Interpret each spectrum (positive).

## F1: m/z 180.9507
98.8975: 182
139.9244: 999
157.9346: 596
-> Likely inorganic or metal-containing ion. Estimated probability 0.80.

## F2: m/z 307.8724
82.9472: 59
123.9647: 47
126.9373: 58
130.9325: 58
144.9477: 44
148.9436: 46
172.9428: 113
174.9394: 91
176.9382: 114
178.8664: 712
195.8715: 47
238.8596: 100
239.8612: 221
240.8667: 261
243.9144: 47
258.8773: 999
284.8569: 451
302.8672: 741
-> Likely inorganic or metal-containing ion. Estimated probability 0.80.

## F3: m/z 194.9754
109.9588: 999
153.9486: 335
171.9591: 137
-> Likely inorganic or metal-containing ion. Estimated probability 0.80.

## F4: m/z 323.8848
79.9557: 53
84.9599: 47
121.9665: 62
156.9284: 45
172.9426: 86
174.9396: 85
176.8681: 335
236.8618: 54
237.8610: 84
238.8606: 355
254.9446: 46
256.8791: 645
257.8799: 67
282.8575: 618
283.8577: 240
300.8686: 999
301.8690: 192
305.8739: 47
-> Likely inorganic or metal-containing ion. Estimated probability 0.80.

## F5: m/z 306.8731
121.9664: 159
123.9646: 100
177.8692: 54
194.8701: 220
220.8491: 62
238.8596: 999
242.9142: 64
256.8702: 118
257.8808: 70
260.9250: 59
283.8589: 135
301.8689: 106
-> Likely inorganic or metal-containing ion. Estimated probability 0.80.

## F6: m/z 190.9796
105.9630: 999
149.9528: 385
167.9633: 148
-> Likely inorganic or metal-containing ion. Estimated probability 0.80.

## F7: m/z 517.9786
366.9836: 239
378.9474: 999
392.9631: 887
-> Likely inorganic or metal-containing ion. Estimated probability 0.80.

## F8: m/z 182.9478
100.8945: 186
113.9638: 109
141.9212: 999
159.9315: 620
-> Likely inorganic or metal-containing ion. Estimated probability 0.80.

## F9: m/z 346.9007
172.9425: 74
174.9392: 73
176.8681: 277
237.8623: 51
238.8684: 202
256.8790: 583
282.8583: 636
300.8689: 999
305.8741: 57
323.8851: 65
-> Likely inorganic or metal-containing ion. Estimated probability 0.80.

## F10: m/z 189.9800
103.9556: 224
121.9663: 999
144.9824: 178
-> Likely inorganic or metal-containing ion. Estimated probability 0.80.

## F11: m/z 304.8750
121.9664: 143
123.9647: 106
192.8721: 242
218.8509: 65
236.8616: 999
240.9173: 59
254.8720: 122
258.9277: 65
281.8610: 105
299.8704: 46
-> Likely inorganic or metal-containing ion. Estimated probability 0.80.

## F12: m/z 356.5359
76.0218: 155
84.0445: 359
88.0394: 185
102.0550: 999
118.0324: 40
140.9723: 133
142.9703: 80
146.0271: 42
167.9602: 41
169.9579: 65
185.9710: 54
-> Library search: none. Formula: undetermined.

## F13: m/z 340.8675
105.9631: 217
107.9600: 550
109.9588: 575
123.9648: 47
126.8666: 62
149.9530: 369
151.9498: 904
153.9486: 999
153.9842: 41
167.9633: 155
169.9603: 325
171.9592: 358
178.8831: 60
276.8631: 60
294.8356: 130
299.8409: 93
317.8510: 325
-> Likely inorganic or metal-containing ion. Estimated probability 0.80.

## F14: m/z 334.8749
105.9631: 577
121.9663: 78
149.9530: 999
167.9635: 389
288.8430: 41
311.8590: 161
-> Likely inorganic or metal-containing ion. Estimated probability 0.80.

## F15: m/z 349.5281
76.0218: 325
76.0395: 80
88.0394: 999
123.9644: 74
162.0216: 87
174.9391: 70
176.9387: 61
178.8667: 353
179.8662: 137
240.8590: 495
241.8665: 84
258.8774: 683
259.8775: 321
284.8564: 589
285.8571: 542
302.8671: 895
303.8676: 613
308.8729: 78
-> Likely inorganic or metal-containing ion. Estimated probability 0.80.

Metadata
Mass spectrometer: Q Exactive
Preparation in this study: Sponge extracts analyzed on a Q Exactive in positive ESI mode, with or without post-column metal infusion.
Sample: material: sponge extract; method: positive mode, Fe/Cu/Zn infusion
Title: 06102022 QE pos-mode
Keywords: sponge, metal, halogen
Repository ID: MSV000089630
